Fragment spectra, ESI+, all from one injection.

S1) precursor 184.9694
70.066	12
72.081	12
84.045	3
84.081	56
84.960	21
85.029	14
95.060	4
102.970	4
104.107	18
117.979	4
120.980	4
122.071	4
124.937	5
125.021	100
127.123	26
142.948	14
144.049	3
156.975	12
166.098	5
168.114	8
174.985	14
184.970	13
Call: Precursor loses CO to 156.975. Retention 0.2 min.

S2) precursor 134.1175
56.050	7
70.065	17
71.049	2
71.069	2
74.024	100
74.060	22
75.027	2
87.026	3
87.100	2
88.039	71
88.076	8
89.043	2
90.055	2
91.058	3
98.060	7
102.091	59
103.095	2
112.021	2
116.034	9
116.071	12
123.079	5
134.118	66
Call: Best ion formula, uncertain: C6H16NO2+. Much of the strong signal is not assigned to this ion. Retention 0.3 min.

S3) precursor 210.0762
81.034	42	C5H5O+
84.081	23
87.044	47	C4H7O2+
94.065	15	C6H8N+
121.065	85	C8H9O+ (loss of C2H3NO3)
122.060	30	C7H8NO+ (loss of C3H4O3)
123.092	30
124.076	20	C7H10NO+ (loss of C3H2O3)
148.076	17	C9H10NO+ (loss of CH2O3)
150.055	40	C8H8NO2+ (loss of C2H4O2)
152.071	28	C8H10NO2+ (loss of C2H2O2)
164.071	45	C9H10NO2+ (loss of CH2O2)
166.086	23	C9H12NO2+ (loss of CO2)
182.068	12
182.081	93	C9H12NO3+ (loss of CO)
186.968	52
187.916	12
192.050	13
192.067	19	C10H10NO3+ (loss of H2O)
193.096	13
204.979	16
210.076	100	C10H12NO4+ (precursor)
Call: Likely formula C10H11NO4 ([M+H]+, ion C10H12NO4+). Retention 0.4 min.

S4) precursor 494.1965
70.065	17	C4H8N+
72.081	9	C4H10N+
81.034	9	C5H5O+
84.045	29	C4H6NO+
84.081	18	C5H10N+
101.071	16	C4H9N2O+
102.055	24	C4H8NO2+
116.071	22	C5H10NO2+
120.081	18	C8H10N+
126.055	45	C6H8NO2+
129.103	14	C6H13N2O+
130.050	22	C5H8NO3+
136.062	21
138.055	88	C7H8NO2+
144.066	28	C6H10NO3+
148.060	100	C5H10NO4+
152.057	9
166.086	9	C9H12NO2+
168.066	34	C8H10NO3+
260.105	9
291.119	23	C11H19N2O7+
301.140	14	C13H21N2O6+
Call: Tentatively CC(=O)NC1C(O)OC(CO)C(O)C1OC(C)C(=O)NC(C)C(=O)NC(CCC(=O)O)C(=O)O or a related isomer (C19H31N3O12, [M+H]+). Retention 0.5 min.
Chance of each structure for C19H31N3O12 [M+H]+: CC(=O)NC1C(O)OC(CO)C(O)C1OC(C)C(=O)NC(C)C(=O)NC(CCC(=O)O)C(=O)O, p=0.28 | something else, p=0.72

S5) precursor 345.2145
70.065	65	C4H8N+
72.081	100	C4H10N+
84.045	10	C4H6NO+
84.081	22	C5H10N+
86.097	77	C5H12N+
116.071	20	C5H10NO2+
118.086	75	C5H12NO2+
129.102	11	C6H13N2O+
130.086	8	C6H12NO2+
136.062	22
155.119	9	C8H15N2O+
182.129	72	C9H16N3O+
183.113	67	C9H15N2O2+
185.165	8	C10H21N2O+
200.139	28	C9H18N3O2+
201.123	8	C9H17N2O3+
210.124	34	C10H16N3O2+
211.109	9	C10H15N2O3+
228.135	11	C10H18N3O3+
231.097	48	C9H15N2O5+
232.101	9
327.202	24	C15H27N4O4+ (loss of H2O)
Call: Tentatively Gln-Val-Val, CC(C)C(NC(=O)C(NC(=O)C(N)CCC(N)=O)C(C)C)C(=O)O or a related isomer (C15H28N4O5, [M+H]+). Retention 0.7 min.
Chance of each structure for C15H28N4O5 [M+H]+: Gln-Val-Val, CC(C)C(NC(=O)C(NC(=O)C(N)CCC(N)=O)C(C)C)C(=O)O, p=0.39 | something else, p=0.61

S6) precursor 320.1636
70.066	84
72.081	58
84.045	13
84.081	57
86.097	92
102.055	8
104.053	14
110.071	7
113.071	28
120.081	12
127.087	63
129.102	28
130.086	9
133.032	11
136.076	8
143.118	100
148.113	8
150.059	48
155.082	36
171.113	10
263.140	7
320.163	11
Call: Formula candidates: C13H26N3O4S+, score 0.52. The first would be C13H25N3O4S as [M+H]+. Assuming C13H26N3O4S+: main product ions: 171.113 C8H15N2O2+, 155.082 C7H11N2O2+, 150.059 C5H12NO2S+, 148.113 C10H14N+, 143.118 C7H15N2O+, 136.076 C8H10NO+, 133.032 C5H9O2S+, 130.086 C6H12NO2+, 129.102 C6H13N2O+, 127.087 C6H11N2O+, 120.081 C8H10N+, 113.071 C5H9N2O+, 110.071 C5H8N3+, 104.053 C4H10NS+, 102.055 C4H8NO2+, 86.097 C5H12N+, 84.081 C5H10N+, 84.045 C4H6NO+, 72.081 C4H10N+, 70.066 C4H8N+. Retention 2.2 min.

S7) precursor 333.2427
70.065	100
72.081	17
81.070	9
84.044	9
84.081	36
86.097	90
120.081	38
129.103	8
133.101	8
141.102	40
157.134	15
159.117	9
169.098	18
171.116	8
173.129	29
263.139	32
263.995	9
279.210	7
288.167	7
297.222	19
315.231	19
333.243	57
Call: Precursor loses H2O to 315.231, 2 H2O to 297.222. By mass alone: 171.116 C13H15+, 159.117 C12H15+, 157.134 C8H17N2O+, 133.101 C10H13+, 129.103 C6H13N2O+, 120.081 C8H10N+, 86.097 C5H12N+, 84.081 C5H10N+, 84.044 C4H6NO+, 81.070 C6H9+, 72.081 C4H10N+, 70.065 C4H8N+. Retention 2.2 min.

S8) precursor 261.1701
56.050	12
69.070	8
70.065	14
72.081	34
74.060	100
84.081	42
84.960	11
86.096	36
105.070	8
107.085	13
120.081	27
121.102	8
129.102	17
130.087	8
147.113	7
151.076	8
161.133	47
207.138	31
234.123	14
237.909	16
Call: Precursor loses 3 H2O to 207.138. By mass alone: 129.102 C6H13N2O+, 120.081 C8H10N+, 86.096 C5H12N+, 84.081 C5H10N+, 74.060 C3H8NO+, 72.081 C4H10N+, 70.065 C4H8N+, 69.070 C5H9+, 56.050 C3H6N+. Retention 2.4 min.

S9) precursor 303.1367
70.066	29	C4H8N+
72.081	17	C4H10N+
84.081	36	C5H10N+
85.028	7	C4H5O2+
86.097	32	C5H12N+
88.021	7	C3H6NS+
93.070	5	C7H9+
99.056	8	C4H7N2O+
107.050	5	C7H7O+
110.072	18
120.081	20	C8H10N+
121.065	6	C8H9O+
123.080	5	C8H11O+
124.076	7	C7H10NO+
129.102	5	C6H13N2O+
142.087	7	C7H12NO2+
159.059	31	C6H11N2OS+
180.102	32	C10H14NO2+
201.070	8	C8H13N2O2S+
267.101	7
285.121	8
303.138	100	C13H23N2O4S+ (precursor)
Call: Best ion formula, uncertain: C13H23N2O4S+. Retention 2.4 min.

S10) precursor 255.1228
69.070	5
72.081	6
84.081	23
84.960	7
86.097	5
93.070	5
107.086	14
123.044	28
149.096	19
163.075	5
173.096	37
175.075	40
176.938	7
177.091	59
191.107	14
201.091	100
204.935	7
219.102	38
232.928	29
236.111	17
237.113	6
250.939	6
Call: Precursor loses 2 H2O to 219.102, 3 H2O to 201.091, CH2O2 + H2O to 191.107. By mass alone: 149.096 C10H13O+, 123.044 C7H7O2+, 107.086 C8H11+, 93.070 C7H9+, 86.097 C5H12N+, 84.081 C5H10N+, 72.081 C4H10N+, 69.070 C5H9+. Retention 2.8 min.

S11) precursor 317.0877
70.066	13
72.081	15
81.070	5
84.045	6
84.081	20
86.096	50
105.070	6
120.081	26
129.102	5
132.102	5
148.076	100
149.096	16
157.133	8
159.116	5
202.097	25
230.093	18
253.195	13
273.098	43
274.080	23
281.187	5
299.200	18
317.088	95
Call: Formula candidates: C14H13N4O5+, score 0.27. Precursor loses CO2 to 273.098. By mass alone: 120.081 C8H10N+, 105.070 C8H9+, 86.096 C5H12N+, 84.081 C5H10N+, 84.045 C4H6NO+, 72.081 C4H10N+, 70.066 C4H8N+. Retention 2.9 min.

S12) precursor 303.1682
69.070	6	C5H9+
73.065	6	C4H9O+
84.081	4	C5H10N+
86.096	7	C5H12N+
97.065	4
110.071	5
115.075	39	C6H11O2+
119.085	15	C9H11+
120.081	5	C8H10N+
121.102	5	C9H13+
124.076	23	C7H10NO+
138.091	5	C8H12NO+
143.118	4	C7H15N2O+
159.117	30	C12H15+
180.102	100	C10H14NO2+
203.143	41	C14H19O+
221.154	8	C14H21O2+ (loss of C3H2N2O)
226.087	6	C14H12NO2+ (loss of C3H11NO)
231.138	4	C15H19O2+ (loss of C2H4N2O)
257.129	11	C15H17N2O2+ (loss of C2H6O)
257.181	7
303.170	5	C17H23N2O3+ (precursor)
Call: Best ion formula, uncertain: C17H23N2O3+. Retention 2.9 min.

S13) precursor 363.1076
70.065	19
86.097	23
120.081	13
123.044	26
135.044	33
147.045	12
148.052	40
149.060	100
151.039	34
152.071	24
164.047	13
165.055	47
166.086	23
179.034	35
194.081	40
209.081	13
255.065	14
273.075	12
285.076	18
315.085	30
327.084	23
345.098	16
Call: Precursor loses H2O to 345.098. By mass alone: 152.071 C8H10NO2+, 120.081 C8H10N+, 86.097 C5H12N+, 70.065 C4H8N+. Retention 3.0 min.

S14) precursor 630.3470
70.065	45	C4H8N+
72.081	65	C4H10N+
84.081	10	C5H10N+
86.097	100	C5H12N+
102.055	6	C4H8NO2+
110.071	18	C5H8N3+
120.081	6	C8H10N+
129.102	19	C6H13N2O+
136.076	21	C8H10NO+
143.082	7	C6H11N2O2+
143.118	8	C7H15N2O+
156.077	7	C6H10N3O2+
157.134	9	C8H17N2O+
159.076	10	C6H11N2O3+
171.113	20	C8H15N2O2+
187.071	28	C7H11N2O4+
187.108	21	C8H15N2O3+
203.139	8	C9H19N2O3+
258.109	6
286.141	7
315.129	27
499.253	7
Call: Likely formula C27H47N7O10 ([M+H]+, ion C27H48N7O10+). Retention 3.0 min.

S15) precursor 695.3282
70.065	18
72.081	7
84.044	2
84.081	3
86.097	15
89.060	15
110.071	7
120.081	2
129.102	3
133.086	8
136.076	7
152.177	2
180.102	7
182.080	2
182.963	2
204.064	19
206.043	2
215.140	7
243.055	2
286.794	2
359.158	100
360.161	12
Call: By mass alone: 110.071 C5H8N3+, 89.060 C4H9O2+, 86.097 C5H12N+, 72.081 C4H10N+, 70.065 C4H8N+. Retention 3.2 min.

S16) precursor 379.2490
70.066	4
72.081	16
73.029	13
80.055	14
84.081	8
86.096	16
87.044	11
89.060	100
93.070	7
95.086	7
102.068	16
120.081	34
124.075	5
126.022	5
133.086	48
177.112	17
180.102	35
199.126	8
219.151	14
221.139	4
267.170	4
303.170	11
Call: By mass alone: 133.086 C6H13O3+, 120.081 C8H10N+, 95.086 C7H11+, 93.070 C7H9+, 89.060 C4H9O2+, 87.044 C4H7O2+, 86.096 C5H12N+, 84.081 C5H10N+, 73.029 C3H5O2+, 72.081 C4H10N+. Retention 3.3 min.

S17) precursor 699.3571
70.065	5	C4H8N+
72.081	3
84.081	1
86.097	7	C5H12N+
110.071	1
120.081	3
129.102	1
136.076	3
164.071	1
180.102	1
182.081	1
204.063	16
361.174	100
362.177	10
Call: Best ion formula, uncertain: C31H51N6O12+. Another ion of the same compound would help confirm this. Retention 3.4 min.

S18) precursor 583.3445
70.065	20	C4H8N+
72.081	27	C4H10N+
74.060	4
84.044	39	C4H6NO+
84.081	6	C5H10N+
86.096	60	C5H12N+
101.071	97	C4H9N2O+
110.071	6	C5H8N3+
118.086	14	C5H12NO2+
120.081	7	C8H10N+
129.066	16	C5H9N2O2+
129.102	6	C6H13N2O+
136.075	5	C8H10NO+
180.102	15	C10H14NO2+
197.128	58	C10H17N2O2+
225.125	21	C11H17N2O3+
231.170	14	C11H23N2O3+
242.150	5	C11H20N3O3+
325.186	5
353.182	100	C16H25N4O5+
354.185	4
556.879	4
Call: Best ion formula, uncertain: C27H47N6O8+. Another ion of the same compound would help confirm this. Retention 3.5 min.

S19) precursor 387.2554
81.070	39	C6H9+
85.065	15	C5H9O+
95.086	49	C7H11+
105.070	31	C8H9+
107.086	33	C8H11+
109.065	13	C7H9O+
109.101	26	C8H13+
119.086	38	C9H11+
121.101	30	C9H13+
131.086	13	C10H11+
133.101	25	C10H13+
145.102	15	C11H13+
148.004	14
157.102	14	C12H13+
159.118	24
171.116	14	C13H15+
175.112	13	C12H15O+
209.133	14	C16H17+
333.220	14
351.233	81
369.243	100
387.256	82	C21H39O4S+ (precursor)
Call: Best ion formula, uncertain: C21H39O4S+. Possibly formed in the source. Retention 4.0 min.

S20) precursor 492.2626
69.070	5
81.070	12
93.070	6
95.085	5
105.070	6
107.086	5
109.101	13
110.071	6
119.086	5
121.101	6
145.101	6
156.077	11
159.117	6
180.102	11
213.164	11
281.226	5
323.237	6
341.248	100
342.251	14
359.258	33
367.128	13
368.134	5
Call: Likely formula C23H38O8S ([M+NH4]+, ion C23H42NO8S+). Retention 4.0 min.

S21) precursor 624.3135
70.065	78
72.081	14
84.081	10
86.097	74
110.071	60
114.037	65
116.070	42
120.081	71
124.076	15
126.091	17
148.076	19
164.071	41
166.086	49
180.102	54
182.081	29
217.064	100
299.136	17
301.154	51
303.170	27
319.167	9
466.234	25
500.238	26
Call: By mass alone: 126.091 C7H12NO+, 124.076 C7H10NO+, 120.081 C8H10N+, 116.070 C5H10NO2+, 110.071 C5H8N3+, 86.097 C5H12N+, 84.081 C5H10N+, 72.081 C4H10N+, 70.065 C4H8N+. Retention 4.0 min.

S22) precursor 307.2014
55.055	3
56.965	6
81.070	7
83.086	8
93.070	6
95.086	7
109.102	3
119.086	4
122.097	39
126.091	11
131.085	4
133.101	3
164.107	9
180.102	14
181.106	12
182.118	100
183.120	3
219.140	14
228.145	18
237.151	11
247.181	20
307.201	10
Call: Formula candidates: C17H27N2O3+, score 0.33. Precursor loses C2H4O2 to 247.181. By mass alone: 164.107 C10H14NO+, 126.091 C7H12NO+, 122.097 C8H12N+, 95.086 C7H11+, 93.070 C7H9+, 83.086 C6H11+, 81.070 C6H9+. Retention 4.1 min.
